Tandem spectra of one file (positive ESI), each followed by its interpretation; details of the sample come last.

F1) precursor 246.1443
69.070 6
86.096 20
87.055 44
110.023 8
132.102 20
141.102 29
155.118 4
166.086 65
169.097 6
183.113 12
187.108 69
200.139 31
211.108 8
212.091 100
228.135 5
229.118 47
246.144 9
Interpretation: Ion C10H20N3O4+, likely [M+H]+ of C10H19N3O4; structure open. Observed at 451 s.
Candidates for C10H19N3O4 [M+H]+, with the chance of each: Asparaginyl-Isoleucine, CCC(C)C(NC(=O)C(N)CC(N)=O)C(=O)O (18%); Asn-Leu, CC(C)CC(NC(=O)C(N)CC(N)=O)C(=O)O (4%); none of these (78%)
Peak assignments: m/z 69.070 C5H9+; m/z 86.096 C5H12N+; m/z 87.055 C3H7N2O+; m/z 110.023 C5H4NO2+; m/z 132.102 C6H14NO2+; m/z 141.102 C7H13N2O+; m/z 155.118 C8H15N2O+; m/z 166.086 C9H12NO2+; m/z 169.097 C8H13N2O2+; m/z 183.113 C9H15N2O2+; m/z 187.108 C8H15N2O3+; m/z 200.139 C9H18N3O2+; m/z 211.108 C10H15N2O3+; m/z 229.118 C10H17N2O4+; m/z 246.144 C10H20N3O4+ precursor

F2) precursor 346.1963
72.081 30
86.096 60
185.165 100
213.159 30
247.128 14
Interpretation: Ion C15H28N3O6+, likely [M+H]+ of C15H27N3O6; structure open. Observed at 452 s.
Candidates for C15H27N3O6 [M+H]+, with the chance of each: Leu-Val-Asp, CC(C)CC(N)C(=O)NC(C(=O)NC(CC(=O)O)C(=O)O)C(C)C (30%); Ile-Val-Asp, CCC(C)C(N)C(=O)NC(C(=O)NC(CC(=O)O)C(=O)O)C(C)C (10%); none of these (60%)
Peak assignments: m/z 72.081 C4H10N+; m/z 86.096 C5H12N+; m/z 185.165 C10H21N2O+; m/z 213.159 C11H21N2O2+; m/z 247.128 C10H19N2O5+

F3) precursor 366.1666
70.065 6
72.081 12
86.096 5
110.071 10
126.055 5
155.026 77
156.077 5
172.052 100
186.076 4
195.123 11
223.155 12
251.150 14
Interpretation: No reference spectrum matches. No confident formula. Low-mass fragments fit 156.077 C6H10N3O2+, 126.055 C6H8NO2+, 110.071 C5H8N3+, 86.096 C5H12N+, 72.081 C4H10N+, 70.065 C4H8N+. Observed at 452 s.

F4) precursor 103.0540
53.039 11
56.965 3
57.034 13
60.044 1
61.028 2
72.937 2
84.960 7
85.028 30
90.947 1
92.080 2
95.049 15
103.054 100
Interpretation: Ion formula C8H7+; adduct and structure open. A better scan would help confirm this. Observed at 454 s.

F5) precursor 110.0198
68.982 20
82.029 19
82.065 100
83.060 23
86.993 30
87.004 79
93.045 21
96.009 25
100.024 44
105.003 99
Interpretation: Reads as magnesium adduct ion (MgC2H4N3O+). A better scan would help confirm this. Observed at 455 s.

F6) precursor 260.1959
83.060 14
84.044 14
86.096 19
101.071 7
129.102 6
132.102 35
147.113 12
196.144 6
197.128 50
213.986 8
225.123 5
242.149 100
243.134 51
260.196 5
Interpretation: Ion C12H26N3O3+, likely [M+H]+ of C12H25N3O3; structure open. Some main peaks are unassigned, so the spectrum may be mixed. Observed at 455 s.

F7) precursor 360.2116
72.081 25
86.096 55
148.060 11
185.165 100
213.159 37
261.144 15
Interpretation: [M+H]+ of C16H29N3O6; a weak lead is Ile-Val-Glu, CCC(C)C(N)C(=O)NC(C(=O)NC(CCC(=O)O)C(=O)O)C(C)C or something close to it. Observed at 457 s.
Candidates for C16H29N3O6 [M+H]+, with the chance of each: Leu-Val-Glu, CC(C)CC(N)C(=O)NC(C(=O)NC(CCC(=O)O)C(=O)O)C(C)C (18%); Ile-Val-Glu, CCC(C)C(N)C(=O)NC(C(=O)NC(CCC(=O)O)C(=O)O)C(C)C (9%); Val-Leu-Glu, CC(C)CC(NC(=O)C(N)C(C)C)C(=O)NC(CCC(=O)O)C(=O)O (4%); none of these (69%)
Peak assignments: m/z 72.081 C4H10N+; m/z 86.096 C5H12N+; m/z 148.060 C5H10NO4+; m/z 185.165 C10H21N2O+; m/z 213.159 C11H21N2O2+; m/z 261.144 C11H21N2O5+

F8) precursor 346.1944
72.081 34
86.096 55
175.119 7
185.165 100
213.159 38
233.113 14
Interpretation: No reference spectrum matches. No confident formula. Low-mass fragments fit 86.096 C5H12N+, 72.081 C4H10N+. Possible markers: 86.096 (leucine or isoleucine immonium). Observed at 459 s.

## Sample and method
Sample origin: Homo sapiens
Material: vaginal fluid
Method: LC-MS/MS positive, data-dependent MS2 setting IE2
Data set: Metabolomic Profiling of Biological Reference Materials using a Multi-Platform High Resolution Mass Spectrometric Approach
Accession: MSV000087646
